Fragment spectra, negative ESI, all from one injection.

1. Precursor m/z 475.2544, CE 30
59.0139|100 = C2H3O2-
69.0879|24
87.0085|33 = C3H3O3-
113.0604|26 = C6H9O2-
244.9772|32
The ion is C23H39O10-. This scan alone may not settle the call. Estimated probability 0.94. The spectrum may be mixed. RT = 1010 s

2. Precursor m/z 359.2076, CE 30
57.0345|17 = C3H5O-
59.0139|100 = C2H3O2-
99.0452|15 = C5H7O2-
120.1257|15
258.7973|13
The ion is C18H31O7-. This scan alone may not settle the call. Estimated probability 0.95. The spectrum may be mixed. RT = 1010 s

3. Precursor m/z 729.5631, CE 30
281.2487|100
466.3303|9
Likely the lipid PE O-36:2 (C41H80NO7P, [M-H]-). The selected precursor is its M+1 isotope peak. Estimated probability 0.78. RT = 1011 s

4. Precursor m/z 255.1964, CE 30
53.9789|5
87.0088|7 = C3H3O3-
136.8874|5
211.1347|5 = C12H19O3- (C3H8 lost)
255.1973|100 = C15H27O3- (precursor)
Ion formula probably C15H27O3-. Estimated probability 0.89. The spectrum may be mixed. RT = 1011 s

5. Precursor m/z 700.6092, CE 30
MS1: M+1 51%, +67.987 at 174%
184.9037|17
432.4178|19
640.5902|100 = C39H78NO5- (C2H4O2 lost)
641.5824|19
Likely the lipid Cer 39:0;O4 (C39H79NO5, [M+CH3COO]-). Estimated probability 0.72. RT = 1011 s

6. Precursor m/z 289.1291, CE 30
57.0345|9 = C3H5O-
59.0138|100 = C2H3O2-
60.0174|10
87.0089|7 = C3H3O3-
115.1313|6
204.9751|7
210.1306|7
228.9747|8
289.1284|8 = C13H21O7- (precursor)
The ion is C13H21O7-. This scan alone may not settle the call. Estimated probability 0.93. The spectrum may be mixed. RT = 1011 s

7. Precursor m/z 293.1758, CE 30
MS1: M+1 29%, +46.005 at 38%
193.1604|100 = C13H21O-
217.1761|18
249.1861|31 = C16H25O2- (CO2 lost)
293.1771|48 = C17H25O4- (precursor)
C17H25O4-; most likely C17H26O4 as [M-H]-. No structure assigned. Estimated probability 0.88. RT = 1011 s

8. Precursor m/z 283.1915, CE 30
83.0503|36 = C5H7O-
239.1653|47 = C14H23O3- (C2H4O lost)
283.1946|100 = C16H27O4- (precursor)
Ion formula probably C16H27O4-. Estimated probability 0.76. The spectrum may be mixed. RT = 1011 s

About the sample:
Mass spectrometer: Thermo Orbitrap ID-X Tribrid
Method: negative mode lipidomics, C18
Run type: pooled QC
Sample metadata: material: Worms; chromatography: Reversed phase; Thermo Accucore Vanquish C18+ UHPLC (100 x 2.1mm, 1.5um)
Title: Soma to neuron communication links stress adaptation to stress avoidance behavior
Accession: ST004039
